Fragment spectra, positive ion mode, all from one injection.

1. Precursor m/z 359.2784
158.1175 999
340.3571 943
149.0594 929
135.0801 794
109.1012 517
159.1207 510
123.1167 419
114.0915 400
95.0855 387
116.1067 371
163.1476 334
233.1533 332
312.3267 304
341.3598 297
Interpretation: Best ion formula, uncertain: C20H39O5+. The call may need more than this one scan. tR 25.2 min.

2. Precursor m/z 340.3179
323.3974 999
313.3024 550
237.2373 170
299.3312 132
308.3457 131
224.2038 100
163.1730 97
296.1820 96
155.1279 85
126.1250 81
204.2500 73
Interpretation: Composition C21H42NO2+; not identified further. This scan alone may not settle the call. Much of the strong signal is not assigned to this ion. tR 25.7 min.

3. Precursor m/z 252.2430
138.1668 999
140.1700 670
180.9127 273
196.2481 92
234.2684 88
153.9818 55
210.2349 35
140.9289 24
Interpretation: Composition C15H30N3+; not identified further. This scan alone may not settle the call. Much of the strong signal is not assigned to this ion. tR 25.6 min.

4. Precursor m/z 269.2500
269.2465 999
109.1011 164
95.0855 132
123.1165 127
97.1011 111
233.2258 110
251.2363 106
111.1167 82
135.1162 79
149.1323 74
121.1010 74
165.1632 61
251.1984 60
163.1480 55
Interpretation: Unknown. tR 24.9 min.

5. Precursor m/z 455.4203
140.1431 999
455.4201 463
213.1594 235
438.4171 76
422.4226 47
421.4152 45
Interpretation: Low-mass fragments fit 140.1431 C9H18N+. Tentative formulas, best first: C27H55N2O3+ 0.32. tR 25.2 min.

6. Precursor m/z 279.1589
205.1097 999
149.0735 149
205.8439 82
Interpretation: Composition C16H23O4+; not identified further. This scan alone may not settle the call. Much of the strong signal is not assigned to this ion. tR 25.5 min.

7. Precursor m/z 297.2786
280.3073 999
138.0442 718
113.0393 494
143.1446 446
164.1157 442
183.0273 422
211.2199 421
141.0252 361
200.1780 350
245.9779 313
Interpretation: Composition C19H37O2+; not identified further. This scan alone may not settle the call. Much of the strong signal is not assigned to this ion. tR 25.1 min.

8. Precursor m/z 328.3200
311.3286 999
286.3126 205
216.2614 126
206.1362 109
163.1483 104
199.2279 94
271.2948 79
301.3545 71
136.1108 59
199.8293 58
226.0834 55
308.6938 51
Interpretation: Composition C20H42NO2+; not identified further. Much of the strong signal is not assigned to this ion. tR 25.6 min.

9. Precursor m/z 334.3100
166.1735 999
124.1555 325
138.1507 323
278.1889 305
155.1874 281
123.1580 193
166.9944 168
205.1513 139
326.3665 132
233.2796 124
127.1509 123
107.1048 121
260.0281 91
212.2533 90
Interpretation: Composition C22H40NO+; not identified further. This scan alone may not settle the call. Much of the strong signal is not assigned to this ion. tR 25.5 min.

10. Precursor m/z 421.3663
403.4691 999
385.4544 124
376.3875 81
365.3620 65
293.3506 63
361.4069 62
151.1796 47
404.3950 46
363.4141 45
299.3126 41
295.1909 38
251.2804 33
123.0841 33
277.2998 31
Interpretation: Composition C27H49O3+; not identified further. This scan alone may not settle the call. Much of the strong signal is not assigned to this ion. tR 25.7 min.

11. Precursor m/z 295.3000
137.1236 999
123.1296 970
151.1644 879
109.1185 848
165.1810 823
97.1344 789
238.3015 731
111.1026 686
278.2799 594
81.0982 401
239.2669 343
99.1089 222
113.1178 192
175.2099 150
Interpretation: Best ion formula, uncertain: C20H39O+. This scan alone may not settle the call. Much of the strong signal is not assigned to this ion. tR 25.2 min.

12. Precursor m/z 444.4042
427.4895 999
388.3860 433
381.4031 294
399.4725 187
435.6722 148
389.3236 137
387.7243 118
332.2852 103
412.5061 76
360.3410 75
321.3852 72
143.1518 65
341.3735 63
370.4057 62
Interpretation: Best ion formula, uncertain: C26H54NO4+. This scan alone may not settle the call. tR 24.9 min.

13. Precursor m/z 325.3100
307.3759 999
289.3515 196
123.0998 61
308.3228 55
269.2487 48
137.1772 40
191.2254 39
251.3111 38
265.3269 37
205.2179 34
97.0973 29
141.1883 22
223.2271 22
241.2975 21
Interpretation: Composition C21H41O2+; not identified further. This scan alone may not settle the call. Much of the strong signal is not assigned to this ion. tR 24.9 min.

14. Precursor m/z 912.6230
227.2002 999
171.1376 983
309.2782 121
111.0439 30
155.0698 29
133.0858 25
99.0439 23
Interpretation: Best ion formula, uncertain: C46H90NO16+. (p = 0.57). tR 24.8 min.
Peak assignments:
- 309.2782 C20H37O2+
- 227.2002 C14H27O2+
- 171.1376 C10H19O2+

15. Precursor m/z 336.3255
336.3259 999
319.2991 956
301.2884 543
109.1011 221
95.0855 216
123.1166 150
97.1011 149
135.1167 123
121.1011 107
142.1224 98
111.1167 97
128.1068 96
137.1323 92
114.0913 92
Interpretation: Tentatively the lipid FA 22:2 amide (C22H41NO, [M+H]+). (p = 0.81). tR 25.1 min.
Peak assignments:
- 336.3259 C22H42NO+ (precursor)
- 319.2991 C22H39O+ (loss of NH3)
- 301.2884 C22H37+ (loss of H2O + NH3)
- 142.1224 C8H16NO+
- 137.1323 C10H17+
- 135.1167 C10H15+
- 128.1068 C7H14NO+
- 123.1166 C9H15+
- 121.1011 C9H13+
- 114.0913 C6H12NO+
- 111.1167 C8H15+
- 109.1011 C8H13+
- 97.1011 C7H13+
- 95.0855 C7H11+

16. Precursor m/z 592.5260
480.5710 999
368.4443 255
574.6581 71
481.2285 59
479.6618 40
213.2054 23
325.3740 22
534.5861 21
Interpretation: Likely inorganic or metal-containing ion. (p = 0.65). tR 25.5 min.

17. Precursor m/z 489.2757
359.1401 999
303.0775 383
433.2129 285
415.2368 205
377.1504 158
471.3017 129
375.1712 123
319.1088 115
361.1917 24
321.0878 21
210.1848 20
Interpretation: Neutral losses: C4H8 to 433.2129. Tentative formulas, best first: C28H42O5P+ 0.24. tR 25.6 min.

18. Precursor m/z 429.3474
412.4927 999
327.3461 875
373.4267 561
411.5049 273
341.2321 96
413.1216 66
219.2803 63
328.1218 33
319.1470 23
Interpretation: Best ion formula, uncertain: C27H45N2O2+. This scan alone may not settle the call. Much of the strong signal is not assigned to this ion. tR 25.5 min.

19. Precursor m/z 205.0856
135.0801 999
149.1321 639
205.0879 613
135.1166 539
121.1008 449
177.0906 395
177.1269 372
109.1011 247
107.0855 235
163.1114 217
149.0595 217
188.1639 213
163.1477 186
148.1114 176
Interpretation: Composition C12H13O3+; not identified further. tR 25.0 min.

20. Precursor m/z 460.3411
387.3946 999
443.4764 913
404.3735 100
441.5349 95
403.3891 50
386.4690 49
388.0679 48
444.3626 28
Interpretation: Composition C28H46NO4+; not identified further. This scan alone may not settle the call. Much of the strong signal is not assigned to this ion. tR 25.7 min.

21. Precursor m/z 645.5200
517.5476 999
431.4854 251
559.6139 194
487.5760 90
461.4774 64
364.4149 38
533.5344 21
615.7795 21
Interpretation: Likely inorganic or metal-containing ion. (p = 0.65). tR 24.9 min.

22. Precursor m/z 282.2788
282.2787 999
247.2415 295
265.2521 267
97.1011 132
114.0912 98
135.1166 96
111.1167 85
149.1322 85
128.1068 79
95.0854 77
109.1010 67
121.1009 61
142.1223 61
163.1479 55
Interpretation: Tentatively the lipid FA 18:1 amide (C18H35NO, [M+H]+). (p = 0.61). tR 25.5 min.
Peak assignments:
- 282.2787 C18H36NO+ (precursor)
- 265.2521 C18H33O+ (loss of NH3)
- 247.2415 C18H31+ (loss of H2O + NH3)
- 149.1322 C11H17+
- 142.1223 C8H16NO+
- 135.1166 C10H15+
- 128.1068 C7H14NO+
- 121.1009 C9H13+
- 114.0912 C6H12NO+
- 111.1167 C8H15+
- 109.1010 C8H13+
- 97.1011 C7H13+
- 95.0854 C7H11+

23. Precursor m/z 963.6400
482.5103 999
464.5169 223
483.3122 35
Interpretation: Best ion formula, uncertain: C46H97N2O14P2+. This ion alone may not settle the call. tR 25.3 min.

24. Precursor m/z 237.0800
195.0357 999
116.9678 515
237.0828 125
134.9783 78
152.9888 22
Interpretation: Likely calcium adduct ion: CaC8H21O3S+. (p = 0.93). tR 25.1 min.

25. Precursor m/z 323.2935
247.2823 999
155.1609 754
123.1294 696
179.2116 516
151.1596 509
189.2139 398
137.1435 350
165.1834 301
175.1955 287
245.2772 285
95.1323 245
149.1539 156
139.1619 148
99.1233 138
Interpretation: Best ion formula, uncertain: C21H39O2+. This scan alone may not settle the call. Much of the strong signal is not assigned to this ion. tR 25.6 min.

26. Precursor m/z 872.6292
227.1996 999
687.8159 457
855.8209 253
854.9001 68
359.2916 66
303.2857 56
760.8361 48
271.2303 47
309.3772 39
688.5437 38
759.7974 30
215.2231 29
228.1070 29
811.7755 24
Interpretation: Tentatively CCCCCCCCCCCC(=O)OCCOCCOCCOCCOCCOCCOCCOCCOCCOCCOCCOCCOC(=O)CCCCCCC or a related isomer (C44H86O15, [M+NH4]+). This scan alone may not settle the call. (p = 0.62). tR 25.3 min.
Peak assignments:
- 359.2916 C24H39O2+
- 227.1996 C14H27O2+
Structure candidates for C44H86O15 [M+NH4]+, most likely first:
- CCCCCCCCCCCC(=O)OCCOCCOCCOCCOCCOCCOCCOCCOCCOCCOCCOCCOC(=O)CCCCCCC 0.62
- CCCCCCCCCCCC(=O)OCCOCCOCCOCCOCCOCCOCCOCCOCCOCCOCCOCCOC(=O)C(CC)CCCC 0.03
- none of these 0.35

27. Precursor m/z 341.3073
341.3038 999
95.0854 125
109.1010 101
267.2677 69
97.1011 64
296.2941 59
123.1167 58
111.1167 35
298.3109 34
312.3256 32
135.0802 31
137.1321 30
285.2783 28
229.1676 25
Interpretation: Low-mass fragments fit 137.1321 C10H17+, 123.1167 C9H15+, 111.1167 C8H15+, 109.1010 C8H13+, 97.1011 C7H13+, 95.0854 C7H11+. tR 25.4 min.

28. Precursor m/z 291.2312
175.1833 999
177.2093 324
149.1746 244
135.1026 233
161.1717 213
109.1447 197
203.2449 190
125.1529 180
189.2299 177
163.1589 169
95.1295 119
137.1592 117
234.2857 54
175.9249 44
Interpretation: Composition C19H31O2+; not identified further. This scan alone may not settle the call. Much of the strong signal is not assigned to this ion. tR 25.2 min.

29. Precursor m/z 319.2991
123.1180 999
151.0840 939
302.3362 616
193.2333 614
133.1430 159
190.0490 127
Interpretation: Composition C22H39O+; not identified further. This scan alone may not settle the call. Much of the strong signal is not assigned to this ion. tR 25.0 min.

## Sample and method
Organism or sample type: Homo sapiens
Instrument: LTQ Orbitrap Velos
Preparation in this study: MPLEx chloroform/methanol extraction of cell monolayers; lipid (organic) phase analysed by LC-MS/MS on an LTQ Orbitrap Velos, positive mode, HSS T3 column.
Run details: material: primary human airway epithelial cells; time: 12 h; method: lipidomics LC-MS/MS positive mode, HSS T3 column, LTQ Orbitrap Velos; treatment: mock infection
Study: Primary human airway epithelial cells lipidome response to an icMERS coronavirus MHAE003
